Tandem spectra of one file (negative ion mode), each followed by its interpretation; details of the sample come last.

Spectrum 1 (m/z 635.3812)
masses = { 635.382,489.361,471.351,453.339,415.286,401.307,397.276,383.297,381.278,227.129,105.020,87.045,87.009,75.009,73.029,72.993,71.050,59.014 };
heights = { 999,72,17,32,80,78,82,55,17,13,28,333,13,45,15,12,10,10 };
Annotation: Ion formula probably C35H55O10-. CE 27.5.
Annotated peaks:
  635.382: C35H55O10- (precursor)
  489.361: C30H49O5-
  471.351: C30H47O4-
  453.339: C30H45O3-
  415.286: C26H39O4-
  401.307: C26H41O3-
  397.276: C26H37O3-
  383.297: C26H39O2-
  105.020: C3H5O4-
  87.045: C4H7O2-
  75.009: C2H3O3-
  73.029: C3H5O2-

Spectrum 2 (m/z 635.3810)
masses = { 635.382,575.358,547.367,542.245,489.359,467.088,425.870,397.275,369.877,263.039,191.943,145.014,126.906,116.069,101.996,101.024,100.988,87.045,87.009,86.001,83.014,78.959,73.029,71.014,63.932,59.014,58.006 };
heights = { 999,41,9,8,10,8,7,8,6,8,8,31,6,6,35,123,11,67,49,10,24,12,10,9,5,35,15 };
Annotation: Ion formula probably C35H55O10-. CE 27.5.
Annotated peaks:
  635.382: C35H55O10- (precursor)
  575.358: C33H51O8- (loss of C2H4O2)
  489.359: C30H49O5-
  397.275: C26H37O3-
  145.014: C5H5O5-
  101.024: C4H5O3-
  100.988: C3HO4-
  87.045: C4H7O2-
  87.009: C3H3O3-
  83.014: C4H3O2-
  73.029: C3H5O2-
  71.014: C3H3O2-
  59.014: C2H3O2-

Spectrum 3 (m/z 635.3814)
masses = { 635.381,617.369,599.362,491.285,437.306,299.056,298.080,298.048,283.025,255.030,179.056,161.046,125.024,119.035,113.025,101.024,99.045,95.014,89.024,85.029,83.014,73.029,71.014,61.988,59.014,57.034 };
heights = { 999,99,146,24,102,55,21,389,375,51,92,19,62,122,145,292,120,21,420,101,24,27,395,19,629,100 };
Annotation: Ion formula probably C35H55O10-. CE 27.5.
Annotated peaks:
  635.381: C35H55O10- (precursor)
  617.369: C35H53O9- (loss of H2O)
  437.306: C29H41O3-
  299.056: C16H11O6-
  298.048: C16H10O6-•
  179.056: C6H11O6-
  125.024: C6H5O3-
  119.035: C4H7O4-
  113.025: C5H5O3-
  101.024: C4H5O3-
  99.045: C5H7O2-
  89.024: C3H5O3-
  85.029: C4H5O2-
  73.029: C3H5O2-
  71.014: C3H3O2-
  59.014: C2H3O2-
  57.034: C3H5O-

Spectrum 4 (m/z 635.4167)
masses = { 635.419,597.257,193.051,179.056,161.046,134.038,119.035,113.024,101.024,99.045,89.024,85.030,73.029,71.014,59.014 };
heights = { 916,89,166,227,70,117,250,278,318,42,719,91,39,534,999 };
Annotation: Formula candidates: C36H59O9- (score 0.85, explains 92%). Top candidate: [M-H]- of C36H60O9. If C36H59O9-: fragment formulas: 193.051 C10H9O4-, 179.056 C6H11O6-, 161.046 C6H9O5-, 119.035 C4H7O4-, 113.024 C5H5O3-, 101.024 C4H5O3-, 99.045 C5H7O2-, 89.024 C3H5O3-, 85.030 C4H5O2-, 71.014 C3H3O2-, 59.014 C2H3O2-. CE 27.5.

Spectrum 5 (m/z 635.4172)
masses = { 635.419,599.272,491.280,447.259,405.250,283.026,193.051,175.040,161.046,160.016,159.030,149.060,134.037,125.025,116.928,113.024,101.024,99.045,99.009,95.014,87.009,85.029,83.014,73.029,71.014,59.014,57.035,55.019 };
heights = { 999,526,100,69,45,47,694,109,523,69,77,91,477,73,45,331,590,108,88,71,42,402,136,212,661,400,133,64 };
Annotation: Ion formula probably C36H59O9-. CE 27.5.
Annotated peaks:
  635.419: C36H59O9- (precursor)
  447.259: C22H39O9-
  405.250: C20H37O8-
  193.051: C10H9O4-
  175.040: C10H7O3-
  161.046: C6H9O5-
  159.030: C6H7O5-
  149.060: C9H9O2-
  134.037: C8H6O2-•
  125.025: C6H5O3-
  113.024: C5H5O3-
  101.024: C4H5O3-
  99.045: C5H7O2-
  99.009: C4H3O3-
  95.014: C5H3O2-
  87.009: C3H3O3-
  85.029: C4H5O2-
  83.014: C4H3O2-
  73.029: C3H5O2-
  71.014: C3H3O2-
  59.014: C2H3O2-
  57.035: C3H5O-
  55.019: C3H3O-

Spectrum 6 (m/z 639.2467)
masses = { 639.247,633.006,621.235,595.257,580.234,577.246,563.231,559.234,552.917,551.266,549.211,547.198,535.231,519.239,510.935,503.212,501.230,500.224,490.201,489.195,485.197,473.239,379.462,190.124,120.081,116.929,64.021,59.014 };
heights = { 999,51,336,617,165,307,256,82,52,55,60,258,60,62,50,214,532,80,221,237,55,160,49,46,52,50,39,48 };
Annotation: Mass differences fit CO2 to 595.257. Low-mass fragments fit 59.014 C2H3O2-. Formula candidates: C35H35N4O8- (score 0.43, explains 88%). CE 27.5.

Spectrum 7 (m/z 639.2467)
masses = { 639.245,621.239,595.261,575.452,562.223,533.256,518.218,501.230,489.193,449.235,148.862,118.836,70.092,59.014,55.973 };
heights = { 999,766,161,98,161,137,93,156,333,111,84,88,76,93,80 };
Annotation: Mass differences fit H2O to 621.239. Low-mass fragments fit 59.014 C2H3O2-. Formula candidates: C35H35N4O8- (score 0.32, explains 66%). CE 27.5.

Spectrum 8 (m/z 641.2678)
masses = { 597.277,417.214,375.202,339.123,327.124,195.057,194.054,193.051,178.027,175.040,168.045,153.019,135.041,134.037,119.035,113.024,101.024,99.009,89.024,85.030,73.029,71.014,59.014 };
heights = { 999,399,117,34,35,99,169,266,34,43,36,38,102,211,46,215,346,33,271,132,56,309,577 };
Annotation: Low-mass fragments fit 113.024 C5H5O3-, 101.024 C4H5O3-, 89.024 C3H5O3-, 85.030 C4H5O2-, 73.029 C3H5O2-, 71.014 C3H3O2-, 59.014 C2H3O2-. Often a marker: 113.024 (hexuronic acid or hexose fragment), 89.024 (lactate); isomers are possible. CE 27.5.

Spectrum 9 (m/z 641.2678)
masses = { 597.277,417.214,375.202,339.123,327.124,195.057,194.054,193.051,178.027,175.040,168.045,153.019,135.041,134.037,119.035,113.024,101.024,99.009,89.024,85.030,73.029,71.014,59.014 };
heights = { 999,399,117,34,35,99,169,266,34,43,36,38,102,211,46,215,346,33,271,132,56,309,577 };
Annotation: Low-mass fragments fit 113.024 C5H5O3-, 101.024 C4H5O3-, 89.024 C3H5O3-, 85.030 C4H5O2-, 73.029 C3H5O2-, 71.014 C3H3O2-, 59.014 C2H3O2-. Often a marker: 113.024 (hexuronic acid or hexose fragment), 89.024 (lactate); isomers are possible. CE 27.5.

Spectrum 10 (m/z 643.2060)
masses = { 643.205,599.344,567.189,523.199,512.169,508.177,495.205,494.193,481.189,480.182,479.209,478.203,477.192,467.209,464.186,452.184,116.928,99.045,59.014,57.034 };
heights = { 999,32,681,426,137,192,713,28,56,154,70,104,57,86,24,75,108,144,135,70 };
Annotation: Low-mass fragments fit 99.045 C5H7O2-, 59.014 C2H3O2-, 57.034 C3H5O-. CE 27.5.

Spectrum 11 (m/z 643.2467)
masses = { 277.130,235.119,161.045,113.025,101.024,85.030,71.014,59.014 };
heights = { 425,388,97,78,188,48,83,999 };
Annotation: Ion formula probably C26H43O18-. CE 27.5.
Annotated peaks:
  277.130: C12H21O7-
  235.119: C10H19O6-
  161.045: C6H9O5-
  113.025: C5H5O3-
  101.024: C4H5O3-
  85.030: C4H5O2-
  71.014: C3H3O2-
  59.014: C2H3O2-

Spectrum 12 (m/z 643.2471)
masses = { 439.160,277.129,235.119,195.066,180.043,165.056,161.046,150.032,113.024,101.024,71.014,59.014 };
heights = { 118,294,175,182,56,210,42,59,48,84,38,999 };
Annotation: Ion formula probably C26H43O18-. CE 27.5.
Annotated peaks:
  277.129: C12H21O7-
  235.119: C10H19O6-
  195.066: C10H11O4-
  165.056: C9H9O3-
  161.046: C6H9O5-
  113.024: C5H5O3-
  101.024: C4H5O3-
  59.014: C2H3O2-

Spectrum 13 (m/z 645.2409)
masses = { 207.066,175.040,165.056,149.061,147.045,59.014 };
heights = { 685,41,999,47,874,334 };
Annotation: Formula candidates: C29H41O16- (score 0.75, explains 93%). If C29H41O16-: assigned ions: 207.066 C11H11O4-, 175.040 C10H7O3-, 165.056 C9H9O3-, 149.061 C9H9O2-, 147.045 C9H7O2-, 59.014 C2H3O2-. CE 27.5.

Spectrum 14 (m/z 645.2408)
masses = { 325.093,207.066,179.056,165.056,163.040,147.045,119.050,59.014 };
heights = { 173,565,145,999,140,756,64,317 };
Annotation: Low-mass fragments fit 119.050 C8H7O-, 59.014 C2H3O2-. Formula candidates: C30H37N4O12- (score 0.10, explains 92%). CE 27.5.

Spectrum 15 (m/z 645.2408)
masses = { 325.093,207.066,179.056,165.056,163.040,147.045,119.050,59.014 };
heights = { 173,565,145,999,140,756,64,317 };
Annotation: Low-mass fragments fit 119.050 C8H7O-, 59.014 C2H3O2-. Formula candidates: C30H37N4O12- (score 0.10, explains 92%). CE 27.5.

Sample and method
Species named by the depositors: Astragalus membranaceus
Instrument: Q Exactive
Study: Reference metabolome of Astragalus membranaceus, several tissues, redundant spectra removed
